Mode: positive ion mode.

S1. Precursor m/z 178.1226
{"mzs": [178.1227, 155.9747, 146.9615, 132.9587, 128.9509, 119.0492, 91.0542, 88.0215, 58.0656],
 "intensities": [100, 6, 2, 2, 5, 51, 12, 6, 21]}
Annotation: Composition C11H16NO+; not identified further. A better scan would help confirm this. Estimated probability 0.98. It comes off at 292 s.
Structure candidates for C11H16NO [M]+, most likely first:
(2-formylphenyl)methyl-trimethylazanium, C[N+](C)(C)Cc1ccccc1C=O (0.25)
trimethyl(phenacyl)azanium, C[N+](C)(C)CC(=O)c1ccccc1 (0.15)
(3-formylphenyl)methyl-trimethylazanium, C[N+](C)(C)Cc1cccc(C=O)c1 (0.09)
(4-formylphenyl)methyl-trimethylazanium, C[N+](C)(C)Cc1ccc(C=O)cc1 (0.06)
something else (0.45)
Peaks:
58.0656 = C3H8N+ (C8H8O lost)
91.0542 = C7H7+ (C4H9NO lost)
119.0492 = C8H7O+ (C3H9N lost)
178.1227 = precursor

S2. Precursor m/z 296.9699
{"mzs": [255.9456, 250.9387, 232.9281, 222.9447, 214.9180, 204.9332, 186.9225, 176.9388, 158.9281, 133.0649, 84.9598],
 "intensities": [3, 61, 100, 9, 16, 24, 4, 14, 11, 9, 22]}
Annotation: Reads as inorganic or metal-containing ion. Estimated probability 0.80. It comes off at 289 s.

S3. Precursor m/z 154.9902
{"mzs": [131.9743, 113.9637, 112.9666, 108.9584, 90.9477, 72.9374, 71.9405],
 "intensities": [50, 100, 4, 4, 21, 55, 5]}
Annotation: Reads as inorganic or metal-containing ion. Estimated probability 0.80. It comes off at 301 s.

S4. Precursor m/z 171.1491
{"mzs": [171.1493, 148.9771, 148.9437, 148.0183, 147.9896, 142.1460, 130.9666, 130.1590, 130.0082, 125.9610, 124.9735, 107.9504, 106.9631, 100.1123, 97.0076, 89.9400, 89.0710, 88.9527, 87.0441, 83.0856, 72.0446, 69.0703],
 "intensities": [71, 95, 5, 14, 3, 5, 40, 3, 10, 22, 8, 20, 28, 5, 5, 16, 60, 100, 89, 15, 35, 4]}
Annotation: Ion C9H19N2O+, likely [M+H]+ of C9H18N2O; structure open. Much of the strong signal is not assigned to this ion. It comes off at 287 s.

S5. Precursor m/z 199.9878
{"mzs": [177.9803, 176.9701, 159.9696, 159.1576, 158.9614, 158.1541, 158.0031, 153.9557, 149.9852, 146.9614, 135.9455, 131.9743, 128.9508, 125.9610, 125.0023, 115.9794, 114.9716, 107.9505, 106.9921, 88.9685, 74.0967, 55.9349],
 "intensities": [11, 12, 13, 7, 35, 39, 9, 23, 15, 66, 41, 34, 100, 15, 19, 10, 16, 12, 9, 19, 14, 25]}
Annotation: Reads as inorganic or metal-containing ion. Estimated probability 0.80. It comes off at 286 s.

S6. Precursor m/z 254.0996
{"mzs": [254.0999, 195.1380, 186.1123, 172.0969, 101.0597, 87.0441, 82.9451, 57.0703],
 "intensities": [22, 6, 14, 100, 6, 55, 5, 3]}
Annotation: [M+Na]+ of C10H17NO5; best candidate, uncertain: 2-[acetyl(2-acetyloxyethyl)amino]ethyl acetate, CC(=O)OCCN(CCOC(C)=O)C(C)=O. Class: Carboxylic acids and derivatives. Estimated probability 0.64. It comes off at 300 s.
Structure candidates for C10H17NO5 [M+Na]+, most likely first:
2-[acetyl(2-acetyloxyethyl)amino]ethyl acetate, CC(=O)OCCN(CCOC(C)=O)C(C)=O (0.64)
something else (0.36)
Peaks:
87.0441 = C4H7O2+ (C6H10NNaO3 lost)
101.0597 = C5H9O2+ (C5H8NNaO3 lost)
172.0969 = C8H14NO3+ (C2H3NaO2 lost)
186.1123 = C9H16NO3+ (CHNaO2 lost)
254.0999 = precursor

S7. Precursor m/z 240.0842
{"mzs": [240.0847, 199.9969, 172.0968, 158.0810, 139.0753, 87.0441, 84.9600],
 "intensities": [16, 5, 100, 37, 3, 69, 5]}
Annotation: Ion formula probably C9H15NNaO5+. Another ion of the same compound would help confirm this. Estimated probability 0.83. It comes off at 283 s.
Peaks:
87.0441 = C4H7O2+ (C5H8NNaO3 lost)
158.0810 = C7H12NO3+ (C2H3NaO2 lost)
172.0968 = C8H14NO3+ (CHNaO2 lost)
240.0847 = precursor

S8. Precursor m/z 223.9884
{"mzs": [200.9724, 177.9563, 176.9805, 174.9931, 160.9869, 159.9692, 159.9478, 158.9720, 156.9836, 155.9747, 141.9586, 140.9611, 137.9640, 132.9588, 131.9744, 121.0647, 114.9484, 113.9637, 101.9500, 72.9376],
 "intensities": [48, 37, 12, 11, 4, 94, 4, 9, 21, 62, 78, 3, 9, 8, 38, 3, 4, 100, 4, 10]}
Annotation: Reads as inorganic or metal-containing ion. Estimated probability 0.80. It comes off at 289 s.

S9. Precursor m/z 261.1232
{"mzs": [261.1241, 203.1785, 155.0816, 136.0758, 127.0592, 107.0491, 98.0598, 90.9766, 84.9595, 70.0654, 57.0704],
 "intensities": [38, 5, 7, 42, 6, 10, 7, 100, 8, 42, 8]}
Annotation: Composition C14H17N2O3+; not identified further. It comes off at 300 s.

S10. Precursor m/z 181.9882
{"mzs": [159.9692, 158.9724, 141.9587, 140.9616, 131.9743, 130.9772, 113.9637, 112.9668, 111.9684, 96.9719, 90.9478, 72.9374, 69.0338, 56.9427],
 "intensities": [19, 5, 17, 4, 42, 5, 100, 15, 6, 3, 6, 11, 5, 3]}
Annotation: Reads as inorganic or metal-containing ion. Estimated probability 0.80. It comes off at 285 s.

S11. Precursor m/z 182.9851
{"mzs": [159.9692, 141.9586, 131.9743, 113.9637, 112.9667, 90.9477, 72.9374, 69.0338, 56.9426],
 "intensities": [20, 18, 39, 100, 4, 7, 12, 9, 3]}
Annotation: Reads as inorganic or metal-containing ion. Estimated probability 0.80. It comes off at 300 s.

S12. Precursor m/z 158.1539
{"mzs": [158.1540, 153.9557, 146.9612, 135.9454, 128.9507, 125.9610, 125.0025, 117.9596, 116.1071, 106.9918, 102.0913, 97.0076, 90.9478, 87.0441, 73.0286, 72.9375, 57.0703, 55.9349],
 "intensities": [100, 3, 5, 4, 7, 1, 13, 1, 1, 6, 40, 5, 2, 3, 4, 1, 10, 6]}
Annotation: Ion C9H20NO+, likely [M+H]+ of C9H19NO; structure open. Estimated probability 0.89. It comes off at 282 s.
Structure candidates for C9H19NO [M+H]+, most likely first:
3-methyl-N-(2-methylpropyl)butanamide, CC(C)CNC(=O)CC(C)C (0.06)
N-(2-methylpropyl)pentanamide, CCCCC(=O)NCC(C)C (0.06)
N,N-dibutylformamide, CCCCN(C=O)CCCC (0.05)
something else (0.83)
Peaks:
57.0703 = C4H9+ (C5H11NO lost)
102.0913 = C5H12NO+ (C4H8 lost)
158.1540 = precursor

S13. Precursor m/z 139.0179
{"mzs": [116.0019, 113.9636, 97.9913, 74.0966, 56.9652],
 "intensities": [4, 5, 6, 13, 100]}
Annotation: Reads as inorganic or metal-containing ion. Estimated probability 0.80. It comes off at 294 s.

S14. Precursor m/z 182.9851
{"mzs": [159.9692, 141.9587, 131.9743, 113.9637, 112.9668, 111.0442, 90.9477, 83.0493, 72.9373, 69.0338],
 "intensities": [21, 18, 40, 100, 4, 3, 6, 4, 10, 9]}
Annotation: Reads as inorganic or metal-containing ion. Estimated probability 0.80. It comes off at 284 s.

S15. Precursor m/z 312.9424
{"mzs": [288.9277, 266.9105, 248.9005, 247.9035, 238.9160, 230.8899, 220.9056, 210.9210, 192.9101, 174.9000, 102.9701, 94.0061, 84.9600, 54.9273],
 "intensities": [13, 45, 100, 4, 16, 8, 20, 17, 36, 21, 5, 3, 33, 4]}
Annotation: Reads as inorganic or metal-containing ion. Estimated probability 0.80. It comes off at 288 s.

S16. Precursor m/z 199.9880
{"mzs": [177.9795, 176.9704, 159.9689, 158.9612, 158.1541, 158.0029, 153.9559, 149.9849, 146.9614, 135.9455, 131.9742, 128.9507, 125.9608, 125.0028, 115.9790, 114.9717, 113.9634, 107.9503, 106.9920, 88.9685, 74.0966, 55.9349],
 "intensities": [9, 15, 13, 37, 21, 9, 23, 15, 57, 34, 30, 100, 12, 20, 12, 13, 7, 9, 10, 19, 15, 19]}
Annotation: Reads as inorganic or metal-containing ion. Estimated probability 0.80. It comes off at 297 s.

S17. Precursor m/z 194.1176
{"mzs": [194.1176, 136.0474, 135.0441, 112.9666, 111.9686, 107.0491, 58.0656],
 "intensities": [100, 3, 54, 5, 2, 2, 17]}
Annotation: [M]+ of C11H16NO2; best candidate, uncertain: (4-carboxyphenyl)methyl-trimethylazanium, C[N+](C)(C)Cc1ccc(C(=O)O)cc1. Estimated probability 0.57. It comes off at 291 s.
Structure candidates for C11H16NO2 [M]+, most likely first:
(4-carboxyphenyl)methyl-trimethylazanium, C[N+](C)(C)Cc1ccc(C(=O)O)cc1 (0.57)
(3-carboxyphenyl)methyl-trimethylazanium, C[N+](C)(C)Cc1cccc(C(=O)O)c1 (0.06)
something else (0.37)
Peaks:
58.0656 = C3H8N+ (C8H8O2 lost)
107.0491 = C7H7O+ (C4H9NO lost)
135.0441 = C8H7O2+ (C3H9N lost)
194.1176 = precursor

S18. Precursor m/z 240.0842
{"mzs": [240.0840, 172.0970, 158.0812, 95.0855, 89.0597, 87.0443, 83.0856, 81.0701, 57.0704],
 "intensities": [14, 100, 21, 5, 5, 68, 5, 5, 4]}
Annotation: Ion formula probably C9H15NNaO5+. Another ion of the same compound would help confirm this. Estimated probability 0.87. It comes off at 293 s.
Peaks:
57.0704 = C4H9+ (C5H6NNaO5 lost)
81.0701 = C6H9+ (C3H6NNaO5 lost)
83.0856 = C6H11+ (C3H4NNaO5 lost)
87.0443 = C4H7O2+ (C5H8NNaO3 lost)
89.0597 = C4H9O2+ (C5H6NNaO3 lost)
95.0855 = C7H11+ (C2H4NNaO5 lost)
158.0812 = C7H12NO3+ (C2H3NaO2 lost)
172.0970 = C8H14NO3+ (CHNaO2 lost)
240.0840 = precursor

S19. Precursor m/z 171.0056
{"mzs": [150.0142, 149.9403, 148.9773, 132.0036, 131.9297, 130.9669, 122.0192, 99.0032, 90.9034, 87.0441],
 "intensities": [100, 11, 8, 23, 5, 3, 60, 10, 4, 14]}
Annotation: Ion formula probably C8H4NaO3+. Another ion of the same compound would help confirm this. Much of the strong signal is not assigned to this ion. It comes off at 299 s.

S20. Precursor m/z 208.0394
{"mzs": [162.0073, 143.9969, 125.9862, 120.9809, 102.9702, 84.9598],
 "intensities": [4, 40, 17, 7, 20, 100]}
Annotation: Probably not a sample metabolite as such: calcium adduct ion, CaC7H10N3O2+. Estimated probability 0.80. It comes off at 299 s.

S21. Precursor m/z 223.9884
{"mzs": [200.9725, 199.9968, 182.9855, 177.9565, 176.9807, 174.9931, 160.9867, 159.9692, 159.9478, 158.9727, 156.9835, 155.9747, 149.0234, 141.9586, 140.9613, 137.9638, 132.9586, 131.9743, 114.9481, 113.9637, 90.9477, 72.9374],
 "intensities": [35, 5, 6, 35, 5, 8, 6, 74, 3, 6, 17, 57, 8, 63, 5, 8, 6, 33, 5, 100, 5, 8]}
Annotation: Reads as inorganic or metal-containing ion. Estimated probability 0.80. It comes off at 299 s.

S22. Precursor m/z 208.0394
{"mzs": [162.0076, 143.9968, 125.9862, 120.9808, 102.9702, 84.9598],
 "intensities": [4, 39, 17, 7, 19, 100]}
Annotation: Probably not a sample metabolite as such: calcium adduct ion, CaC7H10N3O2+. Estimated probability 0.80. It comes off at 289 s.

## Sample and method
Mass spectrometer: Q Exactive
Sample metadata: run type: blank
Title: SEED - Fpr1
Accession: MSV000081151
